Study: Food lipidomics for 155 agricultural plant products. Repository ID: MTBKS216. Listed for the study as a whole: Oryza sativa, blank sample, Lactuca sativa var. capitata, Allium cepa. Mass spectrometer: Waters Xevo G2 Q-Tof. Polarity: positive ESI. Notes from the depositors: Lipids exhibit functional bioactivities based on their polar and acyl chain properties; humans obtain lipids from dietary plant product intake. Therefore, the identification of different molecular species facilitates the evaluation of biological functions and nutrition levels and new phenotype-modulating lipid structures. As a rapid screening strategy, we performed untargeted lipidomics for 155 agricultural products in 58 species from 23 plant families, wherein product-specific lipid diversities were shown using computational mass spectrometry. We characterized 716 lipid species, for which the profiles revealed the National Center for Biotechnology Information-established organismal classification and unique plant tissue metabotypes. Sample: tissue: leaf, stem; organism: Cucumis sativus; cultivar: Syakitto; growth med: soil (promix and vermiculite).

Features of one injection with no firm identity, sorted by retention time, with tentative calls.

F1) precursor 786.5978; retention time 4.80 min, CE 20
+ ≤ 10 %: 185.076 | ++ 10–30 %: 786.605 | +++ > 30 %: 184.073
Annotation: Composition C44H85NO8P+; not identified further. A better scan would help confirm this.
Peak assignments: 786.605 C44H85NO8P+ (precursor) | 184.073 C5H15NO4P+

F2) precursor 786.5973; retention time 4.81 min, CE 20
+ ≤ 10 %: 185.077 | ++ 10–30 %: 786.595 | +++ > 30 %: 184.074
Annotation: Composition C44H85NO8P+; not identified further. A better scan would help confirm this.

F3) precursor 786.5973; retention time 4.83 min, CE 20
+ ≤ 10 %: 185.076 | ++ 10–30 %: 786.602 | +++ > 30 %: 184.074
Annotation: Composition C44H85NO8P+; not identified further. Class: Glycerophospholipids. A better scan would help confirm this.
Peak assignments: 786.602 C44H85NO8P+ (precursor) | 184.074 C5H15NO4P+

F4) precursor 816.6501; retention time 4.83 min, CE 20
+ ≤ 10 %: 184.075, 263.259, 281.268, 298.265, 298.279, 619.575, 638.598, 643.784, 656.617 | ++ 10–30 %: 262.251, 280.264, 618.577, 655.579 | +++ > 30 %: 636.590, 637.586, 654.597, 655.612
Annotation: A weak lead: HexCer 40:1;O4, C46H89NO10, [M+H]+.
Peak assignments: 637.586 C44H77O2+ | 636.590 C40H78NO4+ | 619.575 C44H75O+ | 618.577 C40H76NO3+ | 280.264 C18H34NO+ | 262.251 C18H32N+ | 184.075 C12H10NO+

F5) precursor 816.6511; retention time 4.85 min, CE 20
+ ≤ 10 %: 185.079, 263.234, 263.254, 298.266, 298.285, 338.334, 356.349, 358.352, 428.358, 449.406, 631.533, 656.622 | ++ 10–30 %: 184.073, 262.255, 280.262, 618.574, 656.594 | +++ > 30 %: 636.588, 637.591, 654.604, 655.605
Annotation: A weak lead: HexCer 40:1;O4, C46H89NO10, [M+H]+.
Peak assignments: 656.622 C40H82NO5+ | 656.594 C43H78NO3+ | 654.604 C40H80NO5+ | 637.591 C44H77O2+ | 636.588 C40H78NO4+ | 356.349 C22H46NO2+ | 280.262 C18H34NO+ | 263.234 C18H31O+ | 262.255 C18H32N+

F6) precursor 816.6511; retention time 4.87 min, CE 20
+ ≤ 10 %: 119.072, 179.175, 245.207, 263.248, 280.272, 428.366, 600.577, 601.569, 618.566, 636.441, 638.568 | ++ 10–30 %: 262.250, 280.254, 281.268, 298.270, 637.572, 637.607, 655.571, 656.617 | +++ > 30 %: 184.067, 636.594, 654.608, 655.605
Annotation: Tentative composition C46H90NO10+.
Peak assignments: 656.617 C40H82NO5+ | 655.605 C44H79O3+ | 655.571 C43H75O4+ | 654.608 C40H80NO5+ | 638.568 C39H76NO5+ | 637.607 C41H81O4+ | 637.572 C40H77O5+ | 636.594 C40H78NO4+ | 618.566 C36H76NO6+ | 262.250 C18H32N+ | 119.072 C5H11O3+

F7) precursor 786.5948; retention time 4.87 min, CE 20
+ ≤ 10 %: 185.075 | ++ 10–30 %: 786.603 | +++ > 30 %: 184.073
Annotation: Tentative composition C44H85NO8P+.
Peak assignments: 786.603 C44H85NO8P+ (precursor) | 184.073 C5H15NO4P+

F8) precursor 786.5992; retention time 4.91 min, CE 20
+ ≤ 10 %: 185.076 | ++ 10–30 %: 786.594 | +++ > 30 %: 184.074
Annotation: Composition C44H85NO8P+; not identified further. A better scan would help confirm this.

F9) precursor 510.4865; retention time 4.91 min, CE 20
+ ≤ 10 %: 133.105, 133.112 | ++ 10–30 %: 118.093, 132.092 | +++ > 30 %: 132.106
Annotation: Composition C32H64NO3+; not identified further. A better scan would help confirm this. Much of the strong signal is not assigned to this ion.

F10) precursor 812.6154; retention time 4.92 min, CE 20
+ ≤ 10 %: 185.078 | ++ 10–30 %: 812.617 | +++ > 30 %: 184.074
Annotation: C46H87NO8P+; most likely C46H86NO8P as [M+H]+. No structure assigned.

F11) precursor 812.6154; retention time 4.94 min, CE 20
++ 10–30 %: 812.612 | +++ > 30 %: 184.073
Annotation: C46H87NO8P+; most likely C46H86NO8P as [M+H]+. No structure assigned.
Peak assignments: 812.612 C46H87NO8P+ (precursor) | 184.073 C5H15NO4P+

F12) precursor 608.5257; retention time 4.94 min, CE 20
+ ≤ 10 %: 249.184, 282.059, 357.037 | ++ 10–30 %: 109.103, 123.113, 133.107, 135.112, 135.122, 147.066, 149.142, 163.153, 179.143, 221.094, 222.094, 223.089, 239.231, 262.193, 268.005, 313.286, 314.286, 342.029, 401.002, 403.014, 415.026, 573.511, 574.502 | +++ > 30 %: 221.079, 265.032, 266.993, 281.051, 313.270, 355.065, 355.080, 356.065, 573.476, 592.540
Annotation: Tentative composition C37H70NO5+. Much of the strong signal is not assigned to this ion.

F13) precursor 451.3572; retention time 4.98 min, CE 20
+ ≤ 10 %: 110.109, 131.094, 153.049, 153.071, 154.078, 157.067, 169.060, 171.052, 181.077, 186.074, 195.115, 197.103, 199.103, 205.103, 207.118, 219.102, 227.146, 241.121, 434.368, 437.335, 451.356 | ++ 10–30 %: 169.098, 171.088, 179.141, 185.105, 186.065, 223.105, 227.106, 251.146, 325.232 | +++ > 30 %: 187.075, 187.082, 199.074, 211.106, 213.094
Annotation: Tentative composition C31H47O2+. Much of the strong signal is not assigned to this ion.

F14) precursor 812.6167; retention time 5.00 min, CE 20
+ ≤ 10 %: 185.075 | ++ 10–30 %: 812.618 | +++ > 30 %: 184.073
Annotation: C46H87NO8P+; most likely C46H86NO8P as [M+H]+. No structure assigned.
Peak assignments: 812.618 C46H87NO8P+ (precursor) | 184.073 C5H15NO4P+

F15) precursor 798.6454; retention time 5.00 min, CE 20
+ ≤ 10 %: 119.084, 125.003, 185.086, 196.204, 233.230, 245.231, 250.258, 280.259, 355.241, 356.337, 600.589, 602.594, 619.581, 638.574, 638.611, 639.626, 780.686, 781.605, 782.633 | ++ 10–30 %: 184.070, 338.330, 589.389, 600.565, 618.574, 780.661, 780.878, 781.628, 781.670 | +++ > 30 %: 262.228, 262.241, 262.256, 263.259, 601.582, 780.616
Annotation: Tentative composition C46H88NO9+. Much of the strong signal is not assigned to this ion.

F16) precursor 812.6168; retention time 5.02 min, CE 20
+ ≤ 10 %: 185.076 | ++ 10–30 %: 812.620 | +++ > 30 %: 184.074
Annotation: C46H87NO8P+; most likely C46H86NO8P as [M+H]+. No structure assigned.
